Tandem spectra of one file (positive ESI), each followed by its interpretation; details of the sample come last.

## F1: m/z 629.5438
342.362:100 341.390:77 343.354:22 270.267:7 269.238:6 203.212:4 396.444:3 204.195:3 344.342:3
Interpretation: Best ion formula, uncertain: C41H71O4+. The selected precursor is its M+2 isotope peak. Observed at 17.3 min.

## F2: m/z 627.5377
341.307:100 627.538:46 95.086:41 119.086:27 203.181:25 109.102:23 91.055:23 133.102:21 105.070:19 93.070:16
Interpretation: Best ion formula, uncertain: C41H71O4+. Observed at 17.3 min.
Peak formulas, by exact mass: 91.055: C7H7+ | 93.070: C7H9+ | 95.086: C7H11+ | 105.070: C8H9+ | 109.102: C8H13+ | 119.086: C9H11+ | 133.102: C10H13+ | 203.181: C15H23+ | 341.307: C21H41O3+ | 627.538: precursor

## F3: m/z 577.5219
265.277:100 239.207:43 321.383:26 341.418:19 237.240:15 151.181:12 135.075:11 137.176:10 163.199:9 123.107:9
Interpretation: Composition C37H69O4+; not identified further. This scan alone may not settle the call. Much of the strong signal is not assigned to this ion. Observed at 17.3 min.

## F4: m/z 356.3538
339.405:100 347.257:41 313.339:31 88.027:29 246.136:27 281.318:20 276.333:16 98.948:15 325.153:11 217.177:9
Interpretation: Best ion formula, uncertain: C22H46NO2+. Much of the strong signal is not assigned to this ion. Observed at 17.3 min.

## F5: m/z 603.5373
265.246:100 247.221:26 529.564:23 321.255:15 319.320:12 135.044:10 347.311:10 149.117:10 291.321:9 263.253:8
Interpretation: Best ion formula, uncertain: C39H71O4+. This scan alone may not settle the call. Much of the strong signal is not assigned to this ion. Observed at 17.4 min.

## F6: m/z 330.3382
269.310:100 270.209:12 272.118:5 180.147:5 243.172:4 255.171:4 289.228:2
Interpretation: Ion C20H44NO2+, likely [M+H]+ of C20H43NO2; structure open. Observed at 17.4 min.
Ranked candidates for C20H40O2 [M+NH4]+: eicosanoate, CCCCCCCCCCCCCCCCCCCC(=O)O, p=12% | not listed, p=88%

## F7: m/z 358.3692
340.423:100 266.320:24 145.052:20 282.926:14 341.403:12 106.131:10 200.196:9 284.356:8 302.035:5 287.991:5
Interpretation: Best ion formula, uncertain: C22H48NO2+. Observed at 17.4 min.

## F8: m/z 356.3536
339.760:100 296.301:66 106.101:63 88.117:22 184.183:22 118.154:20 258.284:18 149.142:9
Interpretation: Composition C22H46NO2+; not identified further. Observed at 17.5 min.

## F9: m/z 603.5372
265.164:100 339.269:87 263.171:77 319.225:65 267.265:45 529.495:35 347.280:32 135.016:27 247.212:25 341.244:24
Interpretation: Best ion formula, uncertain: C39H71O4+. This scan alone may not settle the call. Much of the strong signal is not assigned to this ion. Observed at 17.5 min.

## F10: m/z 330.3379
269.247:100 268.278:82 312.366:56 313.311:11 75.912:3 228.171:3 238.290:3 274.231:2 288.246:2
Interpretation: Composition C20H44NO2+; not identified further. This scan alone may not settle the call. Much of the strong signal is not assigned to this ion. Observed at 17.6 min.

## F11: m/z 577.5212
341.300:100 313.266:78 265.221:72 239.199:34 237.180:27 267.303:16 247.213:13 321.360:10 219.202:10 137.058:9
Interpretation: Best ion formula, uncertain: C37H69O4+. This scan alone may not settle the call. Much of the strong signal is not assigned to this ion. Observed at 17.6 min.

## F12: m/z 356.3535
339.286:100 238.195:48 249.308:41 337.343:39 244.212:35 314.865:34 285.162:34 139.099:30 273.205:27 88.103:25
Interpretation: Best ion formula, uncertain: C22H46NO2+. Much of the strong signal is not assigned to this ion. Observed at 17.6 min.

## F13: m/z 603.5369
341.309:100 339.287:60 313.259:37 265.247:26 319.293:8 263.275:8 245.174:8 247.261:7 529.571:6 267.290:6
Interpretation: Best ion formula, uncertain: C39H71O4+. Much of the strong signal is not assigned to this ion. Observed at 17.7 min.

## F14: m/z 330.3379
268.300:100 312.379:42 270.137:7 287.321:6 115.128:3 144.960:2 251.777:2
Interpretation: Composition C20H44NO2+; not identified further. This scan alone may not settle the call. Observed at 17.9 min.

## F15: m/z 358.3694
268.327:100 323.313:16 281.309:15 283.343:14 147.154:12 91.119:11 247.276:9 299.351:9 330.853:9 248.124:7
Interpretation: Best ion formula, uncertain: C22H48NO2+. Observed at 17.9 min.

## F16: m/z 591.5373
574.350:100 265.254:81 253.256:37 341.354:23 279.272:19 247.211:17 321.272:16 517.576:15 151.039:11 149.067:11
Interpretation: Best ion formula, uncertain: C38H71O4+. Much of the strong signal is not assigned to this ion. Observed at 17.9 min.

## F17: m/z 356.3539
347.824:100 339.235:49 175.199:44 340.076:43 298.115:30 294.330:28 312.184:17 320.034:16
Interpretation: Composition C22H46NO2+; not identified further. Much of the strong signal is not assigned to this ion. Observed at 17.9 min.

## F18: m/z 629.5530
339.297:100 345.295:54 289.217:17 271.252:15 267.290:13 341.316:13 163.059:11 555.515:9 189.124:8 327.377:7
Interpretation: Best ion formula, uncertain: C41H73O4+. Much of the strong signal is not assigned to this ion. Observed at 18.0 min.

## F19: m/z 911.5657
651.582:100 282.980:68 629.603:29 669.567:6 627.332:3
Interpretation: Best ion formula, uncertain: C47H85NaO13P+. This scan alone may not settle the call. Observed at 18.0 min.

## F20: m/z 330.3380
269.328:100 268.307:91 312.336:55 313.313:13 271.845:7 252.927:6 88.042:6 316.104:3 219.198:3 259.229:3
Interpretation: Composition C20H44NO2+; not identified further. Much of the strong signal is not assigned to this ion. Observed at 18.0 min.

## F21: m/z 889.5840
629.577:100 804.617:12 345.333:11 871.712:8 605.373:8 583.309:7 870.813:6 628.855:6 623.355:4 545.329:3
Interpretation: Best ion formula, uncertain: C47H86O13P+. This scan alone may not settle the call. Observed at 18.0 min.

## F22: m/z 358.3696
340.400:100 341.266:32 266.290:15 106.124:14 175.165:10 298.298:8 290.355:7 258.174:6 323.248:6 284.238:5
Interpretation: Best ion formula, uncertain: C22H48NO2+. Much of the strong signal is not assigned to this ion. Observed at 18.1 min.

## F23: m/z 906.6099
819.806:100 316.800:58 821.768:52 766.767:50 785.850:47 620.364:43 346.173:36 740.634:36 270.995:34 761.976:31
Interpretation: Best ion formula, uncertain: C47H89NO13P+. This scan alone may not settle the call. Much of the strong signal is not assigned to this ion. Observed at 18.1 min.

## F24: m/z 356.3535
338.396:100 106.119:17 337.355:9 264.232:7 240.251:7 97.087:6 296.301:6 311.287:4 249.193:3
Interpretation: Best ion formula, uncertain: C22H46NO2+. Much of the strong signal is not assigned to this ion. Observed at 18.1 min.

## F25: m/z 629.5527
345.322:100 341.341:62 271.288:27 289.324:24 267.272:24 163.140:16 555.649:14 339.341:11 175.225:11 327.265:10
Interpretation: Best ion formula, uncertain: C41H73O4+. Much of the strong signal is not assigned to this ion. Observed at 18.1 min.

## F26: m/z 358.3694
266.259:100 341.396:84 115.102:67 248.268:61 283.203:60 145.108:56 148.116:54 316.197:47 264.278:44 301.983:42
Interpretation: Best ion formula, uncertain: C22H48NO2+. Observed at 18.2 min.

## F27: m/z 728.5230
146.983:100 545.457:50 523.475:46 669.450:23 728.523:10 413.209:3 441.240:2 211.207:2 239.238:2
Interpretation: Ion C38H76NNaO8P+, likely [M+Na]+ of C38H76NO8P; structure open. Class: Glycerophospholipids. Observed at 18.3 min.
Peak formulas, by exact mass: 146.983: C2H5NaO4P+ | 523.475: C33H63O4+ | 545.457: C33H62NaO4+ (C5H14NO4P lost) | 669.450: C35H67NaO8P+ (C3H9N lost) | 728.523: precursor

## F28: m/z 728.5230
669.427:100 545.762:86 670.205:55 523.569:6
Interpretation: Composition C38H76NNaO8P+; not identified further. This scan alone may not settle the call. Much of the strong signal is not assigned to this ion. Observed at 18.3 min.

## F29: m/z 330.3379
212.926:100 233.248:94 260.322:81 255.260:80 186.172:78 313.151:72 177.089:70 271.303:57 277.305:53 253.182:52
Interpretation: Best ion formula, uncertain: C20H44NO2+. Much of the strong signal is not assigned to this ion. Observed at 18.3 min.

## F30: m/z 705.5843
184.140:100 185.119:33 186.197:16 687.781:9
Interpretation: Best ion formula, uncertain: C47H77O4+. This scan alone may not settle the call. Much of the strong signal is not assigned to this ion. Observed at 18.4 min.

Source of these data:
Source: Homo sapiens
Acquired on: LTQ Orbitrap Velos
Material: cells
Strain: HEK293T
Time: 48 h
Project: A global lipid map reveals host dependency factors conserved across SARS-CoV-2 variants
